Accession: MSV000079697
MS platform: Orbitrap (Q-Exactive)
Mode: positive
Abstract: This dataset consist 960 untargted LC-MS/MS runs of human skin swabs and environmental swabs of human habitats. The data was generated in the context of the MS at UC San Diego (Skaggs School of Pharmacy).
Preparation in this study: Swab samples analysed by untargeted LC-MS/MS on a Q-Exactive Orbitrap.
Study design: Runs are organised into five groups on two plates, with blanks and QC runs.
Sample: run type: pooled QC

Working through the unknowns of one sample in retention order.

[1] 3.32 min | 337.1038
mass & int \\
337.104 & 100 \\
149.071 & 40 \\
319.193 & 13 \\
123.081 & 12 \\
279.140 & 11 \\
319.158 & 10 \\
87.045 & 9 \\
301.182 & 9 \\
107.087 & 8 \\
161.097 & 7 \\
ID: The ion is C18H18NaO5+. This ion alone may not settle the call.

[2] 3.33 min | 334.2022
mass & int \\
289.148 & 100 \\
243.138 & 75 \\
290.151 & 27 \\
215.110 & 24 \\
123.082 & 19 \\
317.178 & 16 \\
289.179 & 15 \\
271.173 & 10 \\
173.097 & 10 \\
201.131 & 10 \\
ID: Losses from the precursor: NH3 to 317.178.

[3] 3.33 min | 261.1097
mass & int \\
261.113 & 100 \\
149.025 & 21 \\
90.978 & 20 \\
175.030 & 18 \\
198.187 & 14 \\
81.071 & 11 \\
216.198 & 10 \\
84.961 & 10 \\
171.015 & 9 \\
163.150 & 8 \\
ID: Unassigned.

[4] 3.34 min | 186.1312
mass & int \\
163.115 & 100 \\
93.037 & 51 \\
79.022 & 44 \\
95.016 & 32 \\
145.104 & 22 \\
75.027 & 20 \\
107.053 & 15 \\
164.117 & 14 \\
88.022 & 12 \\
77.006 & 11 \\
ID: No annotation.

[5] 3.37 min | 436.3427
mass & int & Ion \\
149.023 & 100 & C8H5O3+ \\
167.036 & 18 &  \\
150.028 & 7 &  \\
ID: The ion is C26H46NO4+. This scan alone may not settle the call. (p = 0.92).
Structure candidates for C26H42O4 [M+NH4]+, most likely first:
  Dinonyl phthalate, CCCCCCCCCOC(=O)c1ccccc1C(=O)OCCCCCCCCC: 0.20
  2-octadecoxycarbonylbenzoic acid, CCCCCCCCCCCCCCCCCCOC(=O)c1ccccc1C(=O)O: 0.07
  2-(16-methylheptadecan-7-yloxycarbonyl)benzoic acid, CCCCCCC(CCCCCCCCC(C)C)OC(=O)c1ccccc1C(=O)O: 0.05
  Octyl decyl phthalate, CCCCCCCCCCOC(=O)c1ccccc1C(=O)OCCCCCCCC: 0.03
  2-(16-methylheptadecan-5-yloxycarbonyl)benzoic acid, CCCCC(CCCCCCCCCCC(C)C)OC(=O)c1ccccc1C(=O)O: 0.03
  not listed: 0.62

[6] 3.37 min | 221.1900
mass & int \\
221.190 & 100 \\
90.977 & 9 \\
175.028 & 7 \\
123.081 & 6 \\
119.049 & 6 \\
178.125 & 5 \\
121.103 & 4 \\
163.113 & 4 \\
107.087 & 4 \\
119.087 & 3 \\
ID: Likely formula C15H24O ([M+H]+, ion C15H25O+).

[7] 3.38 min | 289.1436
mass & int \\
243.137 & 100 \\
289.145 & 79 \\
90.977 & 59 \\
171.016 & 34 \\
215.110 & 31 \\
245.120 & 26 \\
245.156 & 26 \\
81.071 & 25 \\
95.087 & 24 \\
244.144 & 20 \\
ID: The ion is C17H21O4+.

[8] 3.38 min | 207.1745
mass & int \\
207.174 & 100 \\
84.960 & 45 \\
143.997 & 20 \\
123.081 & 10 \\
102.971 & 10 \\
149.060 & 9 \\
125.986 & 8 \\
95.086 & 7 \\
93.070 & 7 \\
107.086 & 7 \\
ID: Likely formula C14H22O ([M+H]+, ion C14H23O+).

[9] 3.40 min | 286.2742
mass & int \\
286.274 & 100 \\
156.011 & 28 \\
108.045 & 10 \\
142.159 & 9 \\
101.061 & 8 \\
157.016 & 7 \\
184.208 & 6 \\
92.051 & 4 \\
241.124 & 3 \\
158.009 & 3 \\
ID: Best ion formula, uncertain: C17H36NO2+.

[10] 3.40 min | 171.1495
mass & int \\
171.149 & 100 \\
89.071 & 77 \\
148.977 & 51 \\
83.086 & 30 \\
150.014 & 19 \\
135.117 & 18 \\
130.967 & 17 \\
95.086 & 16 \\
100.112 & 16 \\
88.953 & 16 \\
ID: Likely formula C9H18N2O ([M+H]+, ion C9H19N2O+).

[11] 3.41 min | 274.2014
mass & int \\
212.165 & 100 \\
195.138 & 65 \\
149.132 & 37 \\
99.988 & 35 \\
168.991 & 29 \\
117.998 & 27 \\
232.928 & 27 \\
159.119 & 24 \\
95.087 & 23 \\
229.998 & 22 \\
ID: Best ion formula, uncertain: C14H28NO4+. Much of the strong signal is not assigned to this ion.

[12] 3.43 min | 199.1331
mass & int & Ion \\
135.117 & 100 & C10H15+ (CH2O2 + H2O lost) \\
107.086 & 60 & C8H11+ (C3H8O3 lost) \\
93.070 & 58 & C7H9+ \\
97.065 & 52 & C6H9O+ \\
81.070 & 45 & C6H9+ \\
95.086 & 44 & C7H11+ \\
83.086 & 35 & C6H11+ \\
158.154 & 31 &  \\
79.055 & 28 & C6H7+ \\
128.951 & 28 &  \\
ID: Likely formula C11H18O3 ([M+H]+, ion C11H19O3+). (p = 0.74)

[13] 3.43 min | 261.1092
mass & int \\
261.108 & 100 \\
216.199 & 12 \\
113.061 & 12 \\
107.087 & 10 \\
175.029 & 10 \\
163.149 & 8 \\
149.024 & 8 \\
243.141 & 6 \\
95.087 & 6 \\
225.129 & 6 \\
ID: Unassigned.

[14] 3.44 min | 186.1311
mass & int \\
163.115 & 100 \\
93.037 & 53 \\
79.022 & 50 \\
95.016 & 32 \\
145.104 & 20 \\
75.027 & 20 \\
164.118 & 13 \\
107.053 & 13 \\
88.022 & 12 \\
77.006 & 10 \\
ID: Unknown.

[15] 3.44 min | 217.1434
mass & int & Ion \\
135.117 & 100 & C10H15+ (CH6O4 lost) \\
153.127 & 68 & C10H17O+ (CH2O2 + H2O lost) \\
217.143 & 65 & C11H21O4+ (precursor) \\
97.065 & 35 & C6H9O+ \\
107.086 & 34 & C8H11+ \\
83.086 & 31 & C6H11+ \\
163.148 & 28 &  \\
95.086 & 25 & C7H11+ \\
93.070 & 24 & C7H9+ \\
81.070 & 23 & C6H9+ \\
ID: Likely Undecanedioic acid, O=C(O)CCCCCCCCCC(=O)O (C11H20O4, [M+H]+). Likely class: Fatty Acyls. (p = 0.83).
Structure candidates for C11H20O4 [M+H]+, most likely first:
  Undecanedioic acid, O=C(O)CCCCCCCCCC(=O)O: 0.83
  not listed: 0.17

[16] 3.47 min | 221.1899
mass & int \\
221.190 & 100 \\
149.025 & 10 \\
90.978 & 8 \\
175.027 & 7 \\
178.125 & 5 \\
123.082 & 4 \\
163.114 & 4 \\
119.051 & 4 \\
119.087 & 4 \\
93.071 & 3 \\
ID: Likely formula C15H24O ([M+H]+, ion C15H25O+).

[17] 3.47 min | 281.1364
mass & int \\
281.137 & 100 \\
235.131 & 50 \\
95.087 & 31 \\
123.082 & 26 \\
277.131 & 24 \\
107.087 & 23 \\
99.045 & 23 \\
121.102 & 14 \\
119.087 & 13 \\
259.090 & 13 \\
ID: Best ion formula, uncertain: C13H22NaO5+. This ion alone may not settle the call.

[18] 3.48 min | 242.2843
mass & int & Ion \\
242.284 & 100 & C16H36N+ (precursor) \\
142.159 & 10 & C9H20N+ \\
186.222 & 6 & C12H28N+ (C4H8 lost) \\
184.209 & 3 &  \\
100.114 & 2 &  \\
143.162 & 1 &  \\
113.060 & 1 &  \\
187.228 & 1 &  \\
130.161 & 1 &  \\
ID: Likely Tetrabutylammonium, CCCC[N+](CCCC)(CCCC)CCCC (C16H36N, [M]+). This scan alone may not settle the call. (p = 0.88).
Structure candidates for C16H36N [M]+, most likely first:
  Tetrabutylammonium, CCCC[N+](CCCC)(CCCC)CCCC: 0.88
  not listed: 0.12

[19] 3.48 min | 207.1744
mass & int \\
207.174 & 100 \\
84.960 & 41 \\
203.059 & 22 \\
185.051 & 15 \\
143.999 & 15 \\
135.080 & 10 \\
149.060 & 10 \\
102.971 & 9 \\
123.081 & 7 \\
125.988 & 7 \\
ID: Likely formula C14H22O ([M+H]+, ion C14H23O+).

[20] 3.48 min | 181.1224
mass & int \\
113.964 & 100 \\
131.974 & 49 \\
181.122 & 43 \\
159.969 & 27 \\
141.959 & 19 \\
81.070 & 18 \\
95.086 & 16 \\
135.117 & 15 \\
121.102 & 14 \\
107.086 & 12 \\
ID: Likely formula C11H16O2 ([M+H]+, ion C11H17O2+). Much of the strong signal is not assigned to this ion.

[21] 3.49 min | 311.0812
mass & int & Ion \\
311.081 & 100 & C12H15N4O4S+ (precursor) \\
156.077 & 73 & C6H10N3O2+ \\
289.073 & 66 &  \\
156.011 & 57 & C6H6NO2S+ \\
108.046 & 26 &  \\
245.103 & 18 & C12H13N4O2+ (H2O2S lost) \\
271.063 & 15 & C10H13N3O4S+• \\
92.051 & 13 &  \\
218.027 & 12 &  \\
215.037 & 11 & C7H9N3O3S+• \\
ID: [M+H]+ of C12H14N4O4S; best candidate, uncertain: Sulfadimethoxine, COc1cc(NS(=O)(=O)c2ccc(N)cc2)nc(OC)n1. This scan alone may not settle the call. (p = 0.51).
Structure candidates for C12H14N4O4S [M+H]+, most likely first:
  Sulfadimethoxine, COc1cc(NS(=O)(=O)c2ccc(N)cc2)nc(OC)n1: 0.51
  sulphamoprine, COc1cc(OC)nc(NS(=O)(=O)c2ccc(N)cc2)n1: 0.11
  Sulfadoxine, COc1ncnc(NS(=O)(=O)c2ccc(N)cc2)c1OC: 0.11
  not listed: 0.27

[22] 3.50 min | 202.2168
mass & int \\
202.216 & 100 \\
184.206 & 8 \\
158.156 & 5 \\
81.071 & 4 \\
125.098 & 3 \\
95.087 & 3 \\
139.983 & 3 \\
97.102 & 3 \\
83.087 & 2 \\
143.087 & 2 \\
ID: Best ion formula, uncertain: C12H28NO+.

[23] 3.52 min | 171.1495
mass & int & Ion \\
171.149 & 100 & C9H19N2O+ (precursor) \\
89.071 & 88 & C3H9N2O+ (C6H10 lost) \\
148.977 & 45 &  \\
83.086 & 36 & C6H11+ (C3H8N2O lost) \\
150.016 & 29 &  \\
135.119 & 25 &  \\
130.967 & 22 &  \\
100.114 & 22 &  \\
153.127 & 20 &  \\
107.086 & 19 & C8H11+ (CH8N2O lost) \\
ID: Likely formula C9H18N2O ([M+H]+, ion C9H19N2O+). (p = 0.89).
Structure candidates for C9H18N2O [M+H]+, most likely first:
  1-Cyclohexyl-3-ethylurea, CCNC(=O)NC1CCCCC1: 0.12
  not listed: 0.88

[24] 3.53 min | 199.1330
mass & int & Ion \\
135.117 & 100 & C10H15+ (CH2O2 + H2O lost) \\
107.086 & 61 & C8H11+ (C3H8O3 lost) \\
93.070 & 58 & C7H9+ \\
97.065 & 50 & C6H9O+ \\
95.086 & 41 & C7H11+ \\
81.070 & 36 & C6H9+ \\
83.086 & 34 & C6H11+ \\
79.055 & 28 & C6H7+ \\
153.127 & 23 & C10H17O+ (CH2O2 lost) \\
158.154 & 20 &  \\
ID: Likely formula C11H18O3 ([M+H]+, ion C11H19O3+). (p = 0.75)

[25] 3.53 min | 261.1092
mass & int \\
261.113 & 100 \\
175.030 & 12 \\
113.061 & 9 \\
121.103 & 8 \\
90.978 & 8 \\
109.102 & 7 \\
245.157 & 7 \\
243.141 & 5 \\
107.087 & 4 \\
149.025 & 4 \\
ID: By mass alone: 109.102 C8H13+.

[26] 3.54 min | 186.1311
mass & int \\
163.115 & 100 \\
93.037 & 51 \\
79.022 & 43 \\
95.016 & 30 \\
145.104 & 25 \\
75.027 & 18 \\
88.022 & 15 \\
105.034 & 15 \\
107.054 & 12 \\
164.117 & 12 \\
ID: Not annotated.

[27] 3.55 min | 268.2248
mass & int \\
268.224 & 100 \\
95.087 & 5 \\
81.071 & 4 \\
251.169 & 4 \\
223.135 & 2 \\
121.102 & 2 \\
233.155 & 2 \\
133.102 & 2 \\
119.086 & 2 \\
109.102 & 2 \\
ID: The ion is C14H31NNaO2+. This ion alone may not settle the call.

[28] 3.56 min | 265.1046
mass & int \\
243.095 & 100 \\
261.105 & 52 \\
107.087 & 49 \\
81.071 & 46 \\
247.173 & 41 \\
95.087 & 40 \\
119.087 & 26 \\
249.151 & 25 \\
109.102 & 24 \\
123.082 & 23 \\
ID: By mass alone: 95.087 C7H11+.

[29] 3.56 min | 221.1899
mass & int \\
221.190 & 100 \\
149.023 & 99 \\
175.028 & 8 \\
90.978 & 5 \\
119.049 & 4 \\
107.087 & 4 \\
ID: The ion is C15H25O+. This scan alone may not settle the call.

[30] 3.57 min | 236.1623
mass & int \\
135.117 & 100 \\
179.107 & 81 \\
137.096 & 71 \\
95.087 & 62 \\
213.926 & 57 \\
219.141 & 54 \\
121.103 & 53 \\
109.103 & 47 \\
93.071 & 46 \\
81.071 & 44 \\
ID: No annotation.
